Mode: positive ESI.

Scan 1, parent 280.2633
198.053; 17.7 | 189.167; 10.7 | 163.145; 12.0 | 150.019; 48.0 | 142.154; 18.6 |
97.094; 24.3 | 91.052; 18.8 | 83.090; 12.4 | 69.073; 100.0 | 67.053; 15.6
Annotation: Ion formula C18H34NO+; adduct and structure open. This scan alone may not settle the call. Much of the strong signal is not assigned to this ion. Observed at 28.4 min.

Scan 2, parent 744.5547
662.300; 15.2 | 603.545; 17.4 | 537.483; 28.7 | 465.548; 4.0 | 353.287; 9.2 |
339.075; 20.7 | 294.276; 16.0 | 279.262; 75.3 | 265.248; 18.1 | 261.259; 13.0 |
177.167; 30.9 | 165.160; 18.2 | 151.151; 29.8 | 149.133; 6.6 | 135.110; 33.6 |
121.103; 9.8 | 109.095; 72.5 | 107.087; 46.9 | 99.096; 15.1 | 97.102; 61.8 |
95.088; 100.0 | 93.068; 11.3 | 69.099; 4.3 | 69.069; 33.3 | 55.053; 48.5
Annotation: Best ion formula, uncertain: C41H79NO8P+. Much of the strong signal is not assigned to this ion. Observed at 28.5 min.

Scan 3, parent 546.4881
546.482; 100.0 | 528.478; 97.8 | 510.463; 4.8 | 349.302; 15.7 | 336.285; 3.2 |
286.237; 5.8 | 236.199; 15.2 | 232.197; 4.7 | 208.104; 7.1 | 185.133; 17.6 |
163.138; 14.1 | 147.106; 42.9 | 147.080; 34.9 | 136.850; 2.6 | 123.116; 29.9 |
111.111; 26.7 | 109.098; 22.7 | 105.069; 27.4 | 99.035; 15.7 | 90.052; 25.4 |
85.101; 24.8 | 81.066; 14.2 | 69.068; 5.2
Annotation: Best ion formula, uncertain: C35H64NO3+. Observed at 28.3 min.
Fragment ions: m/z 546.482 precursor; m/z 528.478 C35H62NO2+; m/z 510.463 C35H60NO+; m/z 286.237 C16H32NO3+; m/z 236.199 C15H26NO+; m/z 185.133 C14H17+; m/z 147.080 C10H11O+; m/z 123.116 C9H15+; m/z 105.069 C8H9+; m/z 85.101 C6H13+; m/z 69.068 C5H9+
Possible structures for C35H63NO3 [M+H]+ (probability): 0.30 CCCCCCCCCCCCCCCC(=O)NC(CO)(CO)CCc1ccc(CCCCCCCC)cc1; 0.70 other

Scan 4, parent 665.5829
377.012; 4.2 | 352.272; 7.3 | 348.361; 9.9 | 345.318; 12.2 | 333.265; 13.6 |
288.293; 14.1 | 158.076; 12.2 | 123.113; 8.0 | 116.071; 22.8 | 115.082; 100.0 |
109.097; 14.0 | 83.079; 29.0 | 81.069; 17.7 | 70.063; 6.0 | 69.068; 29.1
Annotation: Best ion formula, uncertain: C40H77N2O5+. This scan alone may not settle the call. Much of the strong signal is not assigned to this ion. Observed at 28.7 min.

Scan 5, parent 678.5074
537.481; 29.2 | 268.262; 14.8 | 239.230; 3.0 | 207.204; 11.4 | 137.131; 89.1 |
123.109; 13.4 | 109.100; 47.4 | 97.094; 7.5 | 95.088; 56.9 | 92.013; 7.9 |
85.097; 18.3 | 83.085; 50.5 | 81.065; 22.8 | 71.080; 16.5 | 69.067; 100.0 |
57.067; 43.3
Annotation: Ion formula C36H73NO8P+; adduct and structure open. This scan alone may not settle the call. Much of the strong signal is not assigned to this ion. Observed at 28.1 min.

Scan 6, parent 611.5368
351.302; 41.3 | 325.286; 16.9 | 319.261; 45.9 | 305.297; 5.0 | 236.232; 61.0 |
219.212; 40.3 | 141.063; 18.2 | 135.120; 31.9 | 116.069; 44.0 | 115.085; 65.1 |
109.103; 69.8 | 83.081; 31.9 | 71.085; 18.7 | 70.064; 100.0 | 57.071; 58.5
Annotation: Likely formula C36H70N2O5 ([M+H]+, ion C36H71N2O5+). Likely class: Carboxylic acids and derivatives. Observed at 28.0 min.
Fragment ions: m/z 351.302 C21H39N2O2+; m/z 305.297 C20H37N2+; m/z 219.212 C16H27+; m/z 116.069 C5H10NO2+; m/z 115.085 C5H11N2O+; m/z 71.085 C5H11+; m/z 70.064 C4H8N+; m/z 57.071 C4H9+
Possible structures for C36H70N2O5 [M+H]+ (probability): 0.17 5-amino-2-(7-henicosanoyloxydecanoylamino)pentanoic acid, CCCCCCCCCCCCCCCCCCCCC(=O)OC(CCC)CCCCCC(=O)NC(CCCN)C(=O)O; 0.07 5-amino-2-(9-dodecanoyloxynonadecanoylamino)pentanoic acid, CCCCCCCCCCCC(=O)OC(CCCCCCCCCC)CCCCCCCC(=O)NC(CCCN)C(=O)O; 0.06 5-amino-2-(9-tridecanoyloxyoctadecanoylamino)pentanoic acid, CCCCCCCCCCCCC(=O)OC(CCCCCCCCC)CCCCCCCC(=O)NC(CCCN)C(=O)O; 0.05 CCCCCCCCCCCCCCCCC(=O)OC(CCCCCC)CCCCCCC(=O)NC(CCCN)C(=O)O; 0.05 NAOrn 15:0/16:0, CCCCCCCCCCCCCCC(=O)OC(CCCCCCCC)CCCCCCC(=O)NC(CCCN)C(=O)O; 0.60 other

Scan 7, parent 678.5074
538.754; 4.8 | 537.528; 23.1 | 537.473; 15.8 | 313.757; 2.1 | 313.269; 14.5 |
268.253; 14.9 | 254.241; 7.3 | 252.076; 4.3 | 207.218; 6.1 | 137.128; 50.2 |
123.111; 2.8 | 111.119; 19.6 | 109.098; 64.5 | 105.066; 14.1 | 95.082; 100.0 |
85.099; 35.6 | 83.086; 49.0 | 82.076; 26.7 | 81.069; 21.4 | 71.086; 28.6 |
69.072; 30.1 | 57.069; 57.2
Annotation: Ion formula C36H73NO8P+; adduct and structure open. This scan alone may not settle the call. Much of the strong signal is not assigned to this ion. Observed at 27.8 min.

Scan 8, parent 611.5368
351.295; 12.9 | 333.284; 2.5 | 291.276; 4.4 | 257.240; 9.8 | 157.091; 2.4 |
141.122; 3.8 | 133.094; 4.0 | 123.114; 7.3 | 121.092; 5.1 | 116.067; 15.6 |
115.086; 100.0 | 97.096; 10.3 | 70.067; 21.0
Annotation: Likely formula C36H70N2O5 ([M+H]+, ion C36H71N2O5+). Likely class: Carboxylic acids and derivatives. This scan alone may not settle the call. Observed at 28.3 min.
Fragment ions: m/z 291.276 C19H35N2+; m/z 115.086 C5H11N2O+; m/z 70.067 C4H8N+
Possible structures for C36H70N2O5 [M+H]+ (probability): 0.08 CCCCCCCCCCCCCCCC(=O)OC(CCCCCCC)CCCCCCC(=O)NC(CCCN)C(=O)O; 0.06 CCCCCCCCCCCCCCCC(=O)OC(CCCCCCCCCCCC)CC(=O)NC(CCCN)C(=O)O (in silico); 0.86 other

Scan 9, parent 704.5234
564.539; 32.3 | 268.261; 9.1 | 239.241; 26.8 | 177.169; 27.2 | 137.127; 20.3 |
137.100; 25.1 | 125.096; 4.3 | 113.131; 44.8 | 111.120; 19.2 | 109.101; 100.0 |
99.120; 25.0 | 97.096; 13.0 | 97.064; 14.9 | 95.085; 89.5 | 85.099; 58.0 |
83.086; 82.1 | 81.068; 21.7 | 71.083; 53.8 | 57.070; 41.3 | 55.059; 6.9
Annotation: Best ion formula, uncertain: C38H75NO8P+. Likely class: Glycerophospholipids. This scan alone may not settle the call. Observed at 28.0 min.
Fragment ions: m/z 268.261 C17H34NO+; m/z 125.096 C8H13O+; m/z 113.131 C8H17+; m/z 109.101 C8H13+; m/z 97.064 C6H9O+; m/z 95.085 C7H11+; m/z 83.086 C6H11+; m/z 81.068 C6H9+; m/z 57.070 C4H9+

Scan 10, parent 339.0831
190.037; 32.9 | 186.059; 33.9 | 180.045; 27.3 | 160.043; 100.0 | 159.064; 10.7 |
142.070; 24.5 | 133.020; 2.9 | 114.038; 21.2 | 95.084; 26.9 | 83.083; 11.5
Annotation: Tentatively Pyochelin Methyl Ester, COC(=O)C1CSC(C2CSC(c3ccccc3O)=N2)N1C or a related isomer (C15H18N2O3S2, [M+H]+). Observed at 28.3 min.
Fragment ions: m/z 186.059 C8H12NO2S+; m/z 160.043 C6H10NO2S+; m/z 142.070 C7H12NS+; m/z 114.038 C5H8NS+; m/z 95.084 C7H11+
Possible structures for C15H18N2O3S2 [M+H]+ (probability): 0.21 Thiazostatin B, CN1C(C2CSC(c3ccccc3O)=N2)SCC1(C)C(=O)O; 0.21 Pyochelin Methyl Ester, COC(=O)C1CSC(C2CSC(c3ccccc3O)=N2)N1C; 0.58 other

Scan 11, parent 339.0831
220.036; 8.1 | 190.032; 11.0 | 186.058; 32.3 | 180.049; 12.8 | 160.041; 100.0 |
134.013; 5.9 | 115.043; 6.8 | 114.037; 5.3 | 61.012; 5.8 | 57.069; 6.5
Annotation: Tentatively Pyochelin Methyl Ester, COC(=O)C1CSC(C2CSC(c3ccccc3O)=N2)N1C or a related isomer (C15H18N2O3S2, [M+H]+). This scan alone may not settle the call. Observed at 28.5 min.
Fragment ions: m/z 190.032 C10H8NOS+; m/z 186.058 C8H12NO2S+; m/z 180.049 C9H10NOS+; m/z 114.037 C5H8NS+; m/z 61.012 C2H5S+; m/z 57.069 C4H9+
Possible structures for C15H18N2O3S2 [M+H]+ (probability): 0.21 Pyochelin Methyl Ester, COC(=O)C1CSC(C2CSC(c3ccccc3O)=N2)N1C; 0.14 Thiazostatin B, CN1C(C2CSC(c3ccccc3O)=N2)SCC1(C)C(=O)O; 0.65 other

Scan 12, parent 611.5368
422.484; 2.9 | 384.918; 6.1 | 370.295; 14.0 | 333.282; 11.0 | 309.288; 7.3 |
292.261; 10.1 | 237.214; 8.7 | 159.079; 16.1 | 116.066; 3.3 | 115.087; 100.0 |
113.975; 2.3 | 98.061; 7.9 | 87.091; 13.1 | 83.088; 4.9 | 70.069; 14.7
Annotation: Tentatively 5-amino-2-(9-decanoyloxyhenicosanoylamino)pentanoic acid, CCCCCCCCCCCCC(CCCCCCCC(=O)NC(CCCN)C(=O)O)OC(=O)CCCCCCCCC or a related isomer (C36H70N2O5, [M+H]+). Observed at 28.1 min.
Fragment ions: m/z 370.295 C21H40NO4+; m/z 333.282 C22H37O2+; m/z 309.288 C19H37N2O+; m/z 292.261 C19H34NO+; m/z 159.079 C11H11O+; m/z 115.087 C5H11N2O+; m/z 98.061 C5H8NO+; m/z 87.091 C4H11N2+
Possible structures for C36H70N2O5 [M+H]+ (probability): 0.30 5-amino-2-(7-icosanoyloxyundecanoylamino)pentanoic acid, CCCCCCCCCCCCCCCCCCCC(=O)OC(CCCC)CCCCCC(=O)NC(CCCN)C(=O)O; 0.11 5-amino-2-(7-henicosanoyloxydecanoylamino)pentanoic acid, CCCCCCCCCCCCCCCCCCCCC(=O)OC(CCC)CCCCCC(=O)NC(CCCN)C(=O)O; 0.07 5-amino-2-(9-decanoyloxyhenicosanoylamino)pentanoic acid, CCCCCCCCCCCCC(CCCCCCCC(=O)NC(CCCN)C(=O)O)OC(=O)CCCCCCCCC; 0.05 CCCCCCCCCCCCCC(=O)OC(CCCCCCCC)CCCCCCCC(=O)NC(CCCN)C(=O)O; 0.05 5-amino-2-(9-undecanoyloxyicosanoylamino)pentanoic acid, CCCCCCCCCCCC(CCCCCCCC(=O)NC(CCCN)C(=O)O)OC(=O)CCCCCCCCCC; 0.42 other

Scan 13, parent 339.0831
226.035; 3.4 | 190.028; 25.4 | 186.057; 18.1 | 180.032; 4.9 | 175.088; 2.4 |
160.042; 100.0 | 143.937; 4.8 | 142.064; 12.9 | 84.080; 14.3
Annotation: Likely formula C15H18N2O3S2 ([M+H]+, ion C15H19N2O3S2+). This scan alone may not settle the call. Observed at 27.9 min.
Fragment ions: m/z 160.042 C6H10NO2S+; m/z 142.064 C10H8N+; m/z 84.080 C5H10N+
Possible structures for C15H18N2O3S2 [M+H]+ (probability): 0.30 Pyochelin Methyl Ester, COC(=O)C1CSC(C2CSC(c3ccccc3O)=N2)N1C; 0.18 Thiazostatin B, CN1C(C2CSC(c3ccccc3O)=N2)SCC1(C)C(=O)O; 0.52 other

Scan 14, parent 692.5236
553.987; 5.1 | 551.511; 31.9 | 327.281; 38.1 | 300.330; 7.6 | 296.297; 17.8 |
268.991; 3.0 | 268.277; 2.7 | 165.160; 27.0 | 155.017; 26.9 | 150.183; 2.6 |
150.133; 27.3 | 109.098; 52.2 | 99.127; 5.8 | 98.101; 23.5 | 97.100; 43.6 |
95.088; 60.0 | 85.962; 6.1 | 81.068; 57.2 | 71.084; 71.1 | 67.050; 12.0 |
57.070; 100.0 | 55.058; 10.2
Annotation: Likely formula C37H74NO8P ([M+H]+, ion C37H75NO8P+). Observed at 28.0 min.

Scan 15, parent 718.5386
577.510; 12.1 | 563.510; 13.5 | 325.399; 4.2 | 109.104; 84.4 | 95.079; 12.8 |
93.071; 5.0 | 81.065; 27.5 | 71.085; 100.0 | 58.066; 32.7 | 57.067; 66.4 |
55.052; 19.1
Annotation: Best ion formula, uncertain: C39H77NO8P+. Much of the strong signal is not assigned to this ion. Observed at 28.1 min.

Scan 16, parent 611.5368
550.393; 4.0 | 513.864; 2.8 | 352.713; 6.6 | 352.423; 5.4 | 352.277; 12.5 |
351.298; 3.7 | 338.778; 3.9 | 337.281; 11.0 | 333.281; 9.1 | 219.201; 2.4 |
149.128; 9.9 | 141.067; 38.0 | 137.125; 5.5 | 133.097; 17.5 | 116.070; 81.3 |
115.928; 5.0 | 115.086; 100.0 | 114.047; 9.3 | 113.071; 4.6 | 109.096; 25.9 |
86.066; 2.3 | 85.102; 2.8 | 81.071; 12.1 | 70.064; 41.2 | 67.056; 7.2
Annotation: Best ion formula, uncertain: C36H71N2O5+. Likely class: Carboxylic acids and derivatives. Observed at 28.7 min.
Fragment ions: m/z 337.281 C20H37N2O2+; m/z 333.281 C22H37O2+; m/z 149.128 C6H17N2O2+; m/z 141.067 C6H9N2O2+; m/z 133.097 C5H13N2O2+; m/z 116.070 C5H10NO2+; m/z 115.086 C5H11N2O+; m/z 113.071 C5H9N2O+; m/z 81.071 C6H9+; m/z 70.064 C4H8N+; m/z 67.056 C5H7+
Possible structures for C36H70N2O5 [M+H]+ (probability): 0.13 5-amino-2-(9-decanoyloxyhenicosanoylamino)pentanoic acid, CCCCCCCCCCCCC(CCCCCCCC(=O)NC(CCCN)C(=O)O)OC(=O)CCCCCCCCC; 0.08 5-amino-2-(9-undecanoyloxyicosanoylamino)pentanoic acid, CCCCCCCCCCCC(CCCCCCCC(=O)NC(CCCN)C(=O)O)OC(=O)CCCCCCCCCC; 0.06 5-amino-2-(9-dodecanoyloxynonadecanoylamino)pentanoic acid, CCCCCCCCCCCC(=O)OC(CCCCCCCCCC)CCCCCCCC(=O)NC(CCCN)C(=O)O; 0.06 5-amino-2-(7-icosanoyloxyundecanoylamino)pentanoic acid, CCCCCCCCCCCCCCCCCCCC(=O)OC(CCCC)CCCCCC(=O)NC(CCCN)C(=O)O; 0.05 5-amino-2-(7-henicosanoyloxydecanoylamino)pentanoic acid, CCCCCCCCCCCCCCCCCCCCC(=O)OC(CCC)CCCCCC(=O)NC(CCCN)C(=O)O; 0.62 other

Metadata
Organism: Streptomyces sp.
MS platform: 6530A Q-TOF LC/MS
Preparation in this study: Bacterial extracts at 300 ng/uL, 2 uL injection, reverse phase C18 LC, positive electrospray ionization on an Agilent 6530A Q-TOF.
Run details: strain: KL109B; latitude and longitude as deposited: 18.06 N, 89.48 W
Project: Mexican Actinobacterial Isolates
Repository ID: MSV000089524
